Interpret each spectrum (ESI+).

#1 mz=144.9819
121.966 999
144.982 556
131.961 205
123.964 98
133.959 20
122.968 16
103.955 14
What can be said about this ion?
Likely inorganic or metal-containing ion. Retention time: 865 s.

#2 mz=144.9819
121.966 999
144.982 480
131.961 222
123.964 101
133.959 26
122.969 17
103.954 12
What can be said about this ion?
Likely inorganic or metal-containing ion. Retention time: 865 s.

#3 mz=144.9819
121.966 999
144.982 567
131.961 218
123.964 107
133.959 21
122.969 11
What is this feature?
Likely inorganic or metal-containing ion. Retention time: 866 s.

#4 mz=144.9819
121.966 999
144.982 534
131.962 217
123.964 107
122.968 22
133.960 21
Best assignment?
Likely inorganic or metal-containing ion. Retention time: 867 s.

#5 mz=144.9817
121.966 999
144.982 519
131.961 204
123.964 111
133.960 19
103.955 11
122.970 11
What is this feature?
Likely inorganic or metal-containing ion. Retention time: 868 s.

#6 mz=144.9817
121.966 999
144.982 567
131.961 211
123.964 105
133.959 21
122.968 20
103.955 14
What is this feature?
Likely inorganic or metal-containing ion. Retention time: 869 s.

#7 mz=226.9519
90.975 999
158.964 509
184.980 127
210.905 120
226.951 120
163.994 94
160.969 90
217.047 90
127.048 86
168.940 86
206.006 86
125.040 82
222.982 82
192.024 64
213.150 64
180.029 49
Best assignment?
Likely inorganic or metal-containing ion. Retention time: 870 s.

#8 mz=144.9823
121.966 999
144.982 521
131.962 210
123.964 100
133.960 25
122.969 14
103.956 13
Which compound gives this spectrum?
Likely inorganic or metal-containing ion. Retention time: 870 s.

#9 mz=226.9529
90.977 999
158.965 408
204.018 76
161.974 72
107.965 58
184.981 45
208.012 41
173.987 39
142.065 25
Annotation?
Likely inorganic or metal-containing ion. Retention time: 871 s.

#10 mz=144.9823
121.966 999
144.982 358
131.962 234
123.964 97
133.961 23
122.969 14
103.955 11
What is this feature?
Likely inorganic or metal-containing ion. Retention time: 871 s.

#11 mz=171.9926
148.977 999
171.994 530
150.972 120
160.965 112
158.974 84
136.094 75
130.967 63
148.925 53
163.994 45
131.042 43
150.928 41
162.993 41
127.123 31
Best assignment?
Likely inorganic or metal-containing ion. Retention time: 872 s.

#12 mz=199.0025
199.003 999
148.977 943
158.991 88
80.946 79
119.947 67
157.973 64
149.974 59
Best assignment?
Likely inorganic or metal-containing ion. A better scan would help confirm this. Retention time: 872 s.

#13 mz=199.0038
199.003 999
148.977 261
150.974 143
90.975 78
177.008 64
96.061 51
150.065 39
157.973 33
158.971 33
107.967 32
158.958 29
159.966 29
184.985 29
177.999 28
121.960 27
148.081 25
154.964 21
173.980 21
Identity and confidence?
Likely inorganic or metal-containing ion. A better scan would help confirm this. Retention time: 872 s.

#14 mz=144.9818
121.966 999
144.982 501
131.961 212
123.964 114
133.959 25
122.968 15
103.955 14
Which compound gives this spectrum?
Likely inorganic or metal-containing ion. Retention time: 873 s.

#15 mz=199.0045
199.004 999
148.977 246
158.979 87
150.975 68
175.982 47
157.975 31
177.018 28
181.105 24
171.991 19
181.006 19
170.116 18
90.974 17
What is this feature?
Likely inorganic or metal-containing ion. Retention time: 873 s.

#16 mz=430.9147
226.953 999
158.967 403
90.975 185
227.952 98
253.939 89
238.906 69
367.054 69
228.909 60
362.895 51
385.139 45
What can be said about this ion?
Likely inorganic or metal-containing ion. Retention time: 875 s.

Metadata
Organism or sample type: Citrus sinensis
Mass spectrometer: maXis 4G
Material: leaf
Extract: ethanol
Strain: Valencia orange
Dataset: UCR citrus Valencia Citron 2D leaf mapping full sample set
